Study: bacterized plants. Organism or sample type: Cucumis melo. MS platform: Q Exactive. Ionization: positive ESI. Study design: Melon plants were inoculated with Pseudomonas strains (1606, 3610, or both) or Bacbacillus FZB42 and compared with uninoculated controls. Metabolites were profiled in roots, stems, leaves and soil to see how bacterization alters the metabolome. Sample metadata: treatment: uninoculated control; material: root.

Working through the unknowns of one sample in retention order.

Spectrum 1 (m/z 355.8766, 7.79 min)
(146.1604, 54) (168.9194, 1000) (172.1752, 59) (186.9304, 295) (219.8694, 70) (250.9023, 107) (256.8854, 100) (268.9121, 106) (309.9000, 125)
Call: Reads as inorganic or metal-containing ion. (p = 0.80)

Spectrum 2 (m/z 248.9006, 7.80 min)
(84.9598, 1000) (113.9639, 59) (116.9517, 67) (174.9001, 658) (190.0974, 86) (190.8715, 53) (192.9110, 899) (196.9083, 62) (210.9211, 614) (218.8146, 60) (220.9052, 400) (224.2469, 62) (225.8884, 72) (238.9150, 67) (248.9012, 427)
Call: Reads as inorganic or metal-containing ion. (p = 0.80)

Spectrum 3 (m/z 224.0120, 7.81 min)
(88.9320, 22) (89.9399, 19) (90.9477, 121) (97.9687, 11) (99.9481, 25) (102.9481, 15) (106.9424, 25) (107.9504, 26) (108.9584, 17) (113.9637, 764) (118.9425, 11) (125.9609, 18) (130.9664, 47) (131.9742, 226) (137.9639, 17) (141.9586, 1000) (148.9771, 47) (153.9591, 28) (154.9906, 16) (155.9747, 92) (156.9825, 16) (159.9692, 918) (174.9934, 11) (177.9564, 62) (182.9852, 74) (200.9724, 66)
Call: Reads as inorganic or metal-containing ion. (p = 0.80)

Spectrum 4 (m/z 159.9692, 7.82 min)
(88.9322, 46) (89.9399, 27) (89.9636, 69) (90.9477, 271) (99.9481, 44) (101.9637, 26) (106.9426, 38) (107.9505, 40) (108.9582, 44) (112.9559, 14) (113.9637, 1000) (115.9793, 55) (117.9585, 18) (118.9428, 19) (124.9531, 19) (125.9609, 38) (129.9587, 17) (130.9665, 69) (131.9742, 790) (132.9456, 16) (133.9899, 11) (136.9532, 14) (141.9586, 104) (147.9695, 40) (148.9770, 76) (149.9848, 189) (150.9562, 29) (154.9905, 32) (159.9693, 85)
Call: Reads as inorganic or metal-containing ion. (p = 0.80)

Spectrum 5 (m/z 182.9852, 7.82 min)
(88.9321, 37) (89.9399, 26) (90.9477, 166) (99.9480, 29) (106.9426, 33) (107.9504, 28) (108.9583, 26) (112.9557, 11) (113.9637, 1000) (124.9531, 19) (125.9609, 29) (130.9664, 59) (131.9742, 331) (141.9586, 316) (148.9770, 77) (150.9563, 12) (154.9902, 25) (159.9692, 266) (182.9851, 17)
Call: Reads as inorganic or metal-containing ion. (p = 0.80)

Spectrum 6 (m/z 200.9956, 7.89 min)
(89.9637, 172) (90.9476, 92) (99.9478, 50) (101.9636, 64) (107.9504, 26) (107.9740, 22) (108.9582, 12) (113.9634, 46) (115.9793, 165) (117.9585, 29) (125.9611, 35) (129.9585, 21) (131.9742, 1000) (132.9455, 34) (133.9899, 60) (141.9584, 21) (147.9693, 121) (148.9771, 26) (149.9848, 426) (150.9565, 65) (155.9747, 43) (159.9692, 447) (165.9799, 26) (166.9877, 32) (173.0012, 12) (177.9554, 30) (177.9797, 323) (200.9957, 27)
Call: Reads as inorganic or metal-containing ion. (p = 0.80)

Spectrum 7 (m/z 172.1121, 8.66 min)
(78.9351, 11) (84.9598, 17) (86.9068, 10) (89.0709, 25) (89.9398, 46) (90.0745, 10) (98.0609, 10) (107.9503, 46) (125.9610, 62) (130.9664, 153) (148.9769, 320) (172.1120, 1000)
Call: Reads as inorganic or metal-containing ion. (p = 0.80)

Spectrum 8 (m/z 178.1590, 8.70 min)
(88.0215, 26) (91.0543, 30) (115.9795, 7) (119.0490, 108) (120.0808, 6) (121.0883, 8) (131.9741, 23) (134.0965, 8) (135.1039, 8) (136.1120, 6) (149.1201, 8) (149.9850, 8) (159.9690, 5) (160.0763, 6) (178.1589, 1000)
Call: Tentative composition C12H20N+. This spectrum alone may not be enough to confirm it.

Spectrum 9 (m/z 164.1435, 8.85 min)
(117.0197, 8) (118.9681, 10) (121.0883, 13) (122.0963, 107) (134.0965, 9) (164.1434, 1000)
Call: Ion C11H18N+, likely [M+H]+ of C11H17N; structure open. (p = 0.74).
Peak assignments: 121.0883 = C8H11N+•; 122.0963 = C8H12N+ loss of C3H6; 134.0965 = C9H12N+ loss of C2H6; 164.1434 = precursor

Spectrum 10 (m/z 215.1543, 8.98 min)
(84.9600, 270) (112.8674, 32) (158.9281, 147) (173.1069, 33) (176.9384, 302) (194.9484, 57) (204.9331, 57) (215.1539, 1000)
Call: Reads as inorganic or metal-containing ion. (p = 0.80)
